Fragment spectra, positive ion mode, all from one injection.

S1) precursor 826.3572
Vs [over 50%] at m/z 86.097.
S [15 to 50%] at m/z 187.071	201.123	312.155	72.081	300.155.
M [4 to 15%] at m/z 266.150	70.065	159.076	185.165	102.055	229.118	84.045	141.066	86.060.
By mass alone: 159.076 C6H11N2O3+, 141.066 C6H9N2O2+, 102.055 C4H8NO2+, 86.097 C5H12N+, 84.045 C4H6NO+, 72.081 C4H10N+, 70.065 C4H8N+. Formula: undetermined. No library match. RT = 6.0 min

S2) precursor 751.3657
Vs [over 50%] at m/z 70.066 [C4H8N+].
S [15 to 50%] at m/z 169.134 [C9H17N2O+]	72.081 [C4H10N+]	136.076 [C8H10NO+]	263.139 [C14H19N2O3+].
M [4 to 15%] at m/z 233.129 [C13H17N2O2+]	197.128 [C10H17N2O2+]	166.086 [C9H12NO2+]	261.124 [C14H17N2O3+]	120.081 [C8H10N+]	326.171 [C15H24N3O5+]	181.097 [C9H13N2O2+]	209.092 [C10H13N2O3+].
[M+H]+ of C38H50N6O10; a weak lead is CC(C)C(NC(=O)C1CCCN1C(=O)C(N)Cc1ccc(O)cc1)C(=O)NC(CCC(=O)O)C(=O)N1CCCC1C(=O)NC(Cc1ccccc1)C(=O)O or something close to it. Confidence 0.63. RT = 6.0 min.
Ranked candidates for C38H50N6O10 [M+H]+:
- CC(C)C(NC(=O)C1CCCN1C(=O)C(N)Cc1ccc(O)cc1)C(=O)NC(CCC(=O)O)C(=O)N1CCCC1C(=O)NC(Cc1ccccc1)C(=O)O (63%)
- none of these (37%)

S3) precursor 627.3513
Vs [over 50%] at m/z 70.066 [C4H8N+]	229.155 [C11H21N2O3+].
S [15 to 50%] at m/z 383.229 [C18H31N4O5+]	155.082 [C7H11N2O2+]	127.087 [C6H11N2O+]	217.134 [C13H17N2O+]	286.176 [C13H24N3O4+].
M [4 to 15%] at m/z 245.129 [C14H17N2O2+]	183.149 [C10H19N2O+]	120.081 [C8H10N+]	86.097 [C5H12N+]	337.224.
Likely Isoleucine, L-prolyl-phenylalanyl-prolylglycyl-prolyl-, CCC(C)C(NC(=O)C1CCCN1C(=O)CNC(=O)C1CCCN1C(=O)C(Cc1ccccc1)NC(=O)C1CCCN1)C(=O)O or a close isomer (C32H46N6O7, [M+H]+). Confidence 0.74. RT = 6.0 min.
Ranked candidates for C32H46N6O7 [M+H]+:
- Isoleucine, L-prolyl-phenylalanyl-prolylglycyl-prolyl-, CCC(C)C(NC(=O)C1CCCN1C(=O)CNC(=O)C1CCCN1C(=O)C(Cc1ccccc1)NC(=O)C1CCCN1)C(=O)O (74%)
- none of these (26%)

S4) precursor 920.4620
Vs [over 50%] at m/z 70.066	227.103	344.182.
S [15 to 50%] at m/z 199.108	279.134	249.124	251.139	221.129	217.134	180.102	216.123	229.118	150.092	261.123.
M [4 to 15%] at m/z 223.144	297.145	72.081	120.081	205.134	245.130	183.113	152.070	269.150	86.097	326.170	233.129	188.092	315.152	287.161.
By mass alone: 150.092 C9H12NO+, 120.081 C8H10N+, 86.097 C5H12N+, 72.081 C4H10N+, 70.066 C4H8N+. Formula: undetermined. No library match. RT = 6.0 min

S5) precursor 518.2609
Vs [over 50%] at m/z 70.066 [C4H8N+]	306.106 [C12H17N3NaO5+]	518.259 [C23H37N5NaO7+ (precursor)]	419.191 [C18H28N4NaO6+ loss of C5H9NO].
S [15 to 50%] at m/z 86.097 [C5H12N+]	84.081 [C5H10N+]	116.071 [C5H10NO2+]	129.102 [C6H13N2O+]	72.081 [C4H10N+].
M [4 to 15%] at m/z 373.186 [C17H26N4NaO4+]	120.081 [C8H10N+]	84.045 [C4H6NO+]	102.055 [C4H8NO2+]	183.150 [C10H19N2O+]	104.053	215.140 [C10H19N2O3+]	130.050 [C5H8NO3+]	136.076 [C8H10NO+]	71.069	110.072 [C5H8N3+]	231.114	273.092 [C19H13O2+]	229.155 [C11H21N2O3+]	147.076 [C5H11N2O3+]	164.900	345.347	74.060 [C3H8NO+]	91.091.
C23H37N5NaO7+; most likely C23H37N5O7 as [M+Na]+. No structure assigned. Class: Polypeptides. Another ion of the same compound would help confirm this. Confidence 0.78. RT = 6.1 min

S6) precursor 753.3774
Vs [over 50%] at m/z 70.066 [C4H8N+]	226.119 [C10H16N3O3+].
S [15 to 50%] at m/z 115.087 [C5H11N2O+].
M [4 to 15%] at m/z 355.162	86.097 [C5H12N+]	198.124 [C9H16N3O2+]	472.241.
C33H53N8O12+; most likely C33H52N8O12 as [M+H]+. No structure assigned. Confidence 0.78. RT = 6.1 min.
Ranked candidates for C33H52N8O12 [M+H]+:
- CC(C)CC(NC(=O)CNC(=O)C1CCC(=O)N1)C(=O)N1CCCC1C(=O)NC(CCC(N)=O)C(=O)NC(CCC(=O)O)C(=O)NC(C(=O)O)C(C)C (in silico) (6%)
- CCC(C)C(NC(=O)CNC(=O)C1CCC(=O)N1)C(=O)N1CCCC1C(=O)NC(CCC(N)=O)C(=O)NC(CCC(=O)O)C(=O)NC(C(=O)O)C(C)C (in silico) (4%)
- none of these (90%)

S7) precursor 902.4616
Vs [over 50%] at m/z 229.155 [C11H21N2O3+]	70.066 [C4H8N+].
S [15 to 50%] at m/z 120.081 [C8H10N+]	212.103 [C9H14N3O3+].
M [4 to 15%] at m/z 167.082 [C8H11N2O2+]	440.251	350.135	184.108 [C8H14N3O2+]	86.097 [C5H12N+]	195.077 [C9H11N2O3+]	332.124	201.123 [C9H17N2O3+]	217.098 [C12H13N2O2+].
[M+H]+ of C42H63N9O13; a weak lead is CCC(C)C(NC(=O)C1CCCN1C(=O)C(CC(N)=O)NC(=O)C1CCCN1C(=O)C(NC(=O)C(CC(=O)O)NC(=O)C(CO)NC(=O)C(N)Cc1ccccc1)C(C)CC)C(=O)O or something close to it. Confidence 0.51. RT = 6.1 min.
Ranked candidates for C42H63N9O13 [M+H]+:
- CCC(C)C(NC(=O)C1CCCN1C(=O)C(CC(N)=O)NC(=O)C1CCCN1C(=O)C(NC(=O)C(CC(=O)O)NC(=O)C(CO)NC(=O)C(N)Cc1ccccc1)C(C)CC)C(=O)O (28%)
- CCC(C)C(NC(=O)C(CC(=O)O)NC(=O)C(CO)NC(=O)C(N)Cc1ccccc1)C(=O)N1CCCC1C(=O)NC(CC(N)=O)C(=O)N1CCCC1C(=O)NC(CC(C)C)C(=O)O (in silico) (3%)
- none of these (69%)

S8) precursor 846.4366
Vs [over 50%] at m/z 229.155 [C11H21N2O3+]	70.066 [C4H8N+].
S [15 to 50%] at m/z 86.097 [C5H12N+]	230.158	127.087 [C6H11N2O+]	120.081 [C8H10N+]	155.081 [C7H11N2O2+].
M [4 to 15%] at m/z 217.134 [C13H17N2O+]	230.077 [C8H12N3O5+]	116.071 [C5H10NO2+]	84.045 [C4H6NO+]	245.130	183.150 [C10H19N2O+]	358.137	360.193	87.055 [C3H7N2O+]	243.109 [C9H15N4O4+]	185.056	247.105	136.076 [C8H10NO+]	101.071 [C4H9N2O+]	71.069	128.090	306.342	836.532	323.102 [C18H15N2O4+]	498.169 [C17H24N9O9+].
Best ion formula, uncertain: C39H60N9O12+. This scan alone may not settle the call. Confidence 0.72. RT = 6.2 min

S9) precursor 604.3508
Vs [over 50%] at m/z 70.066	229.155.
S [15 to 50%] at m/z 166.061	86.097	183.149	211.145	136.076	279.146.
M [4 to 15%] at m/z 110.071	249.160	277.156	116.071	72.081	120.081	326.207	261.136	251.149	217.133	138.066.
By mass alone: 136.076 C8H10NO+, 120.081 C8H10N+, 116.071 C5H10NO2+, 110.071 C5H8N3+, 86.097 C5H12N+, 72.081 C4H10N+, 70.066 C4H8N+. Formula: undetermined. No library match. RT = 6.2 min

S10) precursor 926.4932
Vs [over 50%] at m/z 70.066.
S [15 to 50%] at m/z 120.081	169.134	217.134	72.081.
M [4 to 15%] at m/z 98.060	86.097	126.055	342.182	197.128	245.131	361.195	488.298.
By mass alone: 169.134 C9H17N2O+, 126.055 C6H8NO2+, 120.081 C8H10N+, 98.060 C5H8NO+, 86.097 C5H12N+, 72.081 C4H10N+, 70.066 C4H8N+. Formula: undetermined. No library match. RT = 6.2 min

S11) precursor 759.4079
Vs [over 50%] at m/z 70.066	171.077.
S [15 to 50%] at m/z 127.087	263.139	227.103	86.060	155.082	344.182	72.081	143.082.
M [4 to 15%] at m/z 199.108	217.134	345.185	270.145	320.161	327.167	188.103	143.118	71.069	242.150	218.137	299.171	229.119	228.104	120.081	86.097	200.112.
By mass alone: 171.077 C7H11N2O3+, 155.082 C7H11N2O2+, 143.118 C7H15N2O+, 143.082 C6H11N2O2+, 127.087 C6H11N2O+, 120.081 C8H10N+, 86.097 C5H12N+, 86.060 C4H8NO+, 72.081 C4H10N+, 70.066 C4H8N+. Tentative formulas, best first: C40H59N2O12+ 0.12. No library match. RT = 6.2 min

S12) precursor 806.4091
Vs [over 50%] at m/z 245.113 [C10H17N2O5+]	70.066 [C4H8N+].
S [15 to 50%] at m/z 120.081 [C8H10N+]	217.134 [C13H17N2O+]	219.149 [C13H19N2O+].
M [4 to 15%] at m/z 169.098 [C8H13N2O2+]	141.102 [C7H13N2O+]	247.144 [C14H19N2O2+]	72.081 [C4H10N+].
Likely CC(NC(=O)C(NC(=O)C(N)Cc1ccccc1)C(C)C)C(=O)N1CCCC1C(=O)NC(Cc1ccccc1)C(=O)N1CCCC1C(=O)NC(CCC(=O)O)C(=O)O or a close isomer (C41H55N7O10, [M+H]+). Confidence 0.74. RT = 6.2 min.
Ranked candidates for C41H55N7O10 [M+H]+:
- CC(NC(=O)C(NC(=O)C(N)Cc1ccccc1)C(C)C)C(=O)N1CCCC1C(=O)NC(Cc1ccccc1)C(=O)N1CCCC1C(=O)NC(CCC(=O)O)C(=O)O (74%)
- none of these (26%)

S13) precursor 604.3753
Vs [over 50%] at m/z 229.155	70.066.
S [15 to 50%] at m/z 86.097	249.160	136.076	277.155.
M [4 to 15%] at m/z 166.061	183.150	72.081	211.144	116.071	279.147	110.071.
By mass alone: 136.076 C8H10NO+, 116.071 C5H10NO2+, 110.071 C5H8N3+, 86.097 C5H12N+, 72.081 C4H10N+, 70.066 C4H8N+. Tentative formulas, best first: C36H50N3O5+ 0.26. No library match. RT = 6.3 min

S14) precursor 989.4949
Vs [over 50%] at m/z 229.155 [C11H21N2O3+]	70.066 [C4H8N+].
S [15 to 50%] at m/z 207.113 [C11H15N2O2+]	212.103 [C9H14N3O3+]	440.251.
M [4 to 15%] at m/z 120.081 [C8H10N+]	167.082 [C8H11N2O2+]	86.097 [C5H12N+]	235.108 [C12H15N2O3+]	184.108 [C8H14N3O2+]	195.077 [C9H11N2O3+].
Best ion formula, uncertain: C45H69N10O15+. Confidence 0.81. RT = 6.3 min

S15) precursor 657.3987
Vs [over 50%] at m/z 360.192 [C19H26N3O4+]	263.139 [C14H19N2O3+]	70.065 [C4H8N+].
S [15 to 50%] at m/z 72.081 [C4H10N+]	199.144 [C10H19N2O2+]	171.149 [C9H19N2O+].
M [4 to 15%] at m/z 98.060 [C5H8NO+]	126.055 [C6H8NO2+]	169.134 [C9H17N2O+]	197.129 [C10H17N2O2+]	195.113 [C10H15N2O2+].
[M+H]+ of C34H52N6O7; a weak lead is CC(C)C(N)C(=O)NC(C(=O)NC(C(=O)N1CCCC1C(=O)N1CCCC1C(=O)NC(Cc1ccccc1)C(=O)O)C(C)C)C(C)C or something close to it. Confidence 0.68. RT = 6.3 min.
Ranked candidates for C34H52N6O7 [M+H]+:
- CC(C)C(N)C(=O)NC(C(=O)NC(C(=O)N1CCCC1C(=O)N1CCCC1C(=O)NC(Cc1ccccc1)C(=O)O)C(C)C)C(C)C (68%)
- none of these (32%)

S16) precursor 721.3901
Vs [over 50%] at m/z 70.065 [C4H8N+]	229.155 [C11H21N2O3+]	226.155 [C11H20N3O2+]	155.082 [C7H11N2O2+].
S [15 to 50%] at m/z 254.150 [C12H20N3O3+].
M [4 to 15%] at m/z 72.081 [C4H10N+]	394.172	240.098 [C10H14N3O4+]	129.066 [C5H9N2O2+]	84.045 [C4H6NO+]	127.087 [C6H11N2O+]	465.248.
Best ion formula, uncertain: C33H53N8O10+. Confidence 0.63. RT = 6.3 min

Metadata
Species: Bacteroides thetaiotaomicron
Acquired on: Q Exactive
Run details: treatment: Buns extract; extract: C18 SPE, methanol-water (1:1); medium: PSB; strain: VPI-5482; method: C18 reverse phase, positive mode, Q Exactive; time: 72 h
Title: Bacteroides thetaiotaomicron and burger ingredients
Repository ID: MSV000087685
